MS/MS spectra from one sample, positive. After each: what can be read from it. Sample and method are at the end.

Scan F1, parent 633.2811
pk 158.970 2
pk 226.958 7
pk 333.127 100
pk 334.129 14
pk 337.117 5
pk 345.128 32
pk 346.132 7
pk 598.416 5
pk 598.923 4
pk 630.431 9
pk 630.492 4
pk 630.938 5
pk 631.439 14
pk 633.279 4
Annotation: Tentative formulas, best first: C33H46O10P+, score 0.08. Retention 546 s.

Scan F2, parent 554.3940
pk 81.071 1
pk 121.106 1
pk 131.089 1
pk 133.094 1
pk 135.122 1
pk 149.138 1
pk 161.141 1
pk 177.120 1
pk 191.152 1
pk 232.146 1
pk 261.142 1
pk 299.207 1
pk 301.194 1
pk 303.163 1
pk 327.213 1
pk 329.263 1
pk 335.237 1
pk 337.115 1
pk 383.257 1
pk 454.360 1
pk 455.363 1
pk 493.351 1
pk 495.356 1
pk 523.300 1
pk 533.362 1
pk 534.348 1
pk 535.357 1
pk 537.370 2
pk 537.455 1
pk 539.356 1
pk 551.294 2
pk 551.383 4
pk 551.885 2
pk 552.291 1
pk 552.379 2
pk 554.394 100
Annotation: Mass differences fit NH3 to 537.370. Fragments with one fitting formula: 161.141 C6H17N4O+, 149.138 C5H17N4O+, 81.071 C6H9+. Retention 471 s.

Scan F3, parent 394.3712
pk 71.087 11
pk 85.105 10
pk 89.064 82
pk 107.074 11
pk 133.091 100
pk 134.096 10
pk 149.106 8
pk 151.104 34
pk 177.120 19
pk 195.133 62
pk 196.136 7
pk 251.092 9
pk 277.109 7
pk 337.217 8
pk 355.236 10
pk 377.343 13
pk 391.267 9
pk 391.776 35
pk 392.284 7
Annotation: Mass differences fit NH3 to 377.343. Fragments with one fitting formula: 71.087 C5H11+. Retention 451 s.

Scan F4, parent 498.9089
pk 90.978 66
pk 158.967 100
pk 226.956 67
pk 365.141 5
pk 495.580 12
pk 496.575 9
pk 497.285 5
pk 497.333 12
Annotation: Reads as inorganic or metal-containing ion. Estimated probability 0.80. Retention 652 s.

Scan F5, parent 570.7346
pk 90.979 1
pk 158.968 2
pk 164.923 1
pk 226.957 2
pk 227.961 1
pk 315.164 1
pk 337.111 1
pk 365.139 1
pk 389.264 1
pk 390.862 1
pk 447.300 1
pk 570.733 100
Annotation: Reads as inorganic or metal-containing ion. Estimated probability 0.80. Retention 599 s.

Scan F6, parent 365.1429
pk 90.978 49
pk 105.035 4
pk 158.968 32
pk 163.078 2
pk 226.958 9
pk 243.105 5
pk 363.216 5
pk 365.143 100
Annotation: Tentative formulas, best first: C13H26NaO10+, score 0.18. Retention 652 s.

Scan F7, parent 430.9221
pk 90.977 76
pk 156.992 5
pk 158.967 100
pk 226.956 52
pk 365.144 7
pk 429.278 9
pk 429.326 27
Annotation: Reads as inorganic or metal-containing ion. Estimated probability 0.80. Retention 630 s.

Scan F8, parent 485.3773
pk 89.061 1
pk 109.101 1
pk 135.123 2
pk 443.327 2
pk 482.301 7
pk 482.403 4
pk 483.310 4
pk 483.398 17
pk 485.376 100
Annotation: Mass differences fit C3H6 to 443.327. Fragments with one fitting formula: 89.061 C4H9O2+. Retention 494 s.

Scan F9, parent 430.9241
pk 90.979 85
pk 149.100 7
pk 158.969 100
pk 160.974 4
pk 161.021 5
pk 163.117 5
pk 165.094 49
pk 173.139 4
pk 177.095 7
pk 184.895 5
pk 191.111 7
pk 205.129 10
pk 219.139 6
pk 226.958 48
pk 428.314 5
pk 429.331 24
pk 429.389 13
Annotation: Reads as inorganic or metal-containing ion. Estimated probability 0.80. Retention 607 s.

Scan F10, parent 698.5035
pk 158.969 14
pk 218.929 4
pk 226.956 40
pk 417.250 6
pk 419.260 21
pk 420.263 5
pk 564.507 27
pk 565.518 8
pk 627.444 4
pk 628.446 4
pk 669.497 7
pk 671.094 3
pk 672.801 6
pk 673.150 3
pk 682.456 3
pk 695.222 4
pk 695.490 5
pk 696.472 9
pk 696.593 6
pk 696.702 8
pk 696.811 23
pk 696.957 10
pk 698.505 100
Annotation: Reads as inorganic or metal-containing ion. Estimated probability 0.80. Retention 624 s.

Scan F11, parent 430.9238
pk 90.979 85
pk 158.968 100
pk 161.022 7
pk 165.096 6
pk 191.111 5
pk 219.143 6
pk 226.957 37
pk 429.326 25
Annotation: Reads as inorganic or metal-containing ion. Estimated probability 0.80. Retention 625 s.

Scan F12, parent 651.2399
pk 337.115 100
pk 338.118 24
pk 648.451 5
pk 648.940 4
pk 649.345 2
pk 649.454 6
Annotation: Tentative composition C34H36N4NaO8+. Estimated probability 0.64. Retention 524 s.

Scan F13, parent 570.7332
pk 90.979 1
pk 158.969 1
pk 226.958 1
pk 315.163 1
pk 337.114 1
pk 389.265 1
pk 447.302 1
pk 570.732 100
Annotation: Reads as inorganic or metal-containing ion. Estimated probability 0.80. Retention 600 s.

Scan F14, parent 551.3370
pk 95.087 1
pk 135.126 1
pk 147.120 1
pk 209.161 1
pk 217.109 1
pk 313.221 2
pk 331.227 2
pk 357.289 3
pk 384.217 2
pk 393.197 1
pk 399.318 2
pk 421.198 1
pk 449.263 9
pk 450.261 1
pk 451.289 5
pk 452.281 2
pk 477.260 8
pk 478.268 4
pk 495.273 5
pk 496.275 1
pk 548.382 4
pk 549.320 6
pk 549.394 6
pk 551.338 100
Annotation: Mass differences fit C4H8 to 495.273. Fragments with one fitting formula: 95.087 C7H11+. Retention 505 s.

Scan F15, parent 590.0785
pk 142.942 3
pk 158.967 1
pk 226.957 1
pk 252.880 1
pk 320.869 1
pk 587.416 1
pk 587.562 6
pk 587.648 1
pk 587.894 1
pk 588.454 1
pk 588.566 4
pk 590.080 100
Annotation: Reads as inorganic or metal-containing ion. Estimated probability 0.80. Retention 610 s.

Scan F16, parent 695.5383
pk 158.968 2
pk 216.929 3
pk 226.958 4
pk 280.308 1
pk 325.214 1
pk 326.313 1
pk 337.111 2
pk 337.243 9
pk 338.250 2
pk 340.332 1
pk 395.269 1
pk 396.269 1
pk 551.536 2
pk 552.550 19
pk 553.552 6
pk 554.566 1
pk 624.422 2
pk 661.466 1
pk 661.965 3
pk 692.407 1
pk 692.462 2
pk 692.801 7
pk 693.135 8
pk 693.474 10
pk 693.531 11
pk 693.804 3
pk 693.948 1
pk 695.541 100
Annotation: Reads as inorganic or metal-containing ion. Estimated probability 0.80. Retention 576 s.

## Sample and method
Organism or sample type: Homo sapiens
Instrument: impact
Study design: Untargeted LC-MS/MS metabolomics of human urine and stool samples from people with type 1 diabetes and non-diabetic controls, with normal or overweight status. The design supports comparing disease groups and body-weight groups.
Sample: material: Stool; method: C18 RP-UHPLC, positive mode, Bruker Maxis Impact
Study: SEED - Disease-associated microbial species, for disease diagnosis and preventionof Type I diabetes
